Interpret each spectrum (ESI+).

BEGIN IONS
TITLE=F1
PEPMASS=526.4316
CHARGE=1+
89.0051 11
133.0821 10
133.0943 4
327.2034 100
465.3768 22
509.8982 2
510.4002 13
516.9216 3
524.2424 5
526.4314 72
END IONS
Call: The ion is C27H60NO8+. This scan alone may not settle the call. RT 7.9 min.

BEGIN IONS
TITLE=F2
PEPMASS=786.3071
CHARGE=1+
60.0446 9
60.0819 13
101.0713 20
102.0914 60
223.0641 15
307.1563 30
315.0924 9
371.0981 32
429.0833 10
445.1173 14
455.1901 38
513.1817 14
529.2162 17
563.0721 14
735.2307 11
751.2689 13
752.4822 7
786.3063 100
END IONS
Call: Neutral losses: H2O + NH3 to 751.2689. Low-mass fragments fit 101.0713 C4H9N2O+, 60.0446 C2H6NO+. Formula: undetermined. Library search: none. RT 7.8 min.

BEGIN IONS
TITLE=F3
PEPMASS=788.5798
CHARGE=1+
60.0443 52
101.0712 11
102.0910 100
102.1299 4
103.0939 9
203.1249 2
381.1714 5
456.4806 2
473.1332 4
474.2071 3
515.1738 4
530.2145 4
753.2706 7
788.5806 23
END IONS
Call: Low-mass fragments fit 101.0712 C4H9N2O+, 60.0443 C2H6NO+. Formula: undetermined. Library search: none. RT 7.9 min.

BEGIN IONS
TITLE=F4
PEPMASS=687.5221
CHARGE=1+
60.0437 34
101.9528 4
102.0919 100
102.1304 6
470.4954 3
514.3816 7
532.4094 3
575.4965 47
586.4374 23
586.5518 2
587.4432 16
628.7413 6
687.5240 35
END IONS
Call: Low-mass fragments fit 102.0919 C5H12NO+, 60.0437 C2H6NO+. Formula: undetermined. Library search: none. RT 7.8 min.

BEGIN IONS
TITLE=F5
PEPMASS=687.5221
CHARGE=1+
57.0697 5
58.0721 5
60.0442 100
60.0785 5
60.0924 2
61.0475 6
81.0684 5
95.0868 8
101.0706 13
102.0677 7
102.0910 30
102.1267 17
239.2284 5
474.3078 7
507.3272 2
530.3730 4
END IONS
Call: Low-mass fragments fit 102.1267 C6H16N+, 101.0706 C4H9N2O+, 60.0442 C2H6NO+, 57.0697 C4H9+. Formula: undetermined. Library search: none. RT 7.8 min.

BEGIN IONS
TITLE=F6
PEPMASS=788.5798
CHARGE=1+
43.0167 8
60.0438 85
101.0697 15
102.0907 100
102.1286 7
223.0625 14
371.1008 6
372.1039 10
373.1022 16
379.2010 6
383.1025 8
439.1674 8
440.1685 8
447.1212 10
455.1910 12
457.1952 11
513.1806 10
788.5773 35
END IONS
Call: Low-mass fragments fit 102.1286 C6H16N+, 101.0697 C4H9N2O+, 60.0438 C2H6NO+, 43.0167 C2H3O+. Formula: undetermined. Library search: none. RT 7.8 min.

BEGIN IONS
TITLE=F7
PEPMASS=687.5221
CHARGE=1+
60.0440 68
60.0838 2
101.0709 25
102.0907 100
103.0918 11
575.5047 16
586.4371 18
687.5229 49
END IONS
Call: Low-mass fragments fit 101.0709 C4H9N2O+, 60.0440 C2H6NO+. Formula: undetermined. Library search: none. RT 7.8 min.

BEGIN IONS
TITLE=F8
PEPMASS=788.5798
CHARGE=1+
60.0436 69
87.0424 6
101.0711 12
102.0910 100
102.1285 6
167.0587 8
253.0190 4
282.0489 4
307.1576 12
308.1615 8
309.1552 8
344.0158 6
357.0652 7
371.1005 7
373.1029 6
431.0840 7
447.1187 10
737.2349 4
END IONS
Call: Low-mass fragments fit 102.1285 C6H16N+, 101.0711 C4H9N2O+, 60.0436 C2H6NO+. Formula: undetermined. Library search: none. RT 7.8 min.

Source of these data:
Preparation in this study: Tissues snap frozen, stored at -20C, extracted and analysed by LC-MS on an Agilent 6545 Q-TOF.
Run type: standard
Material: thapsigargicin
Project: Thapsia Chemical Defense
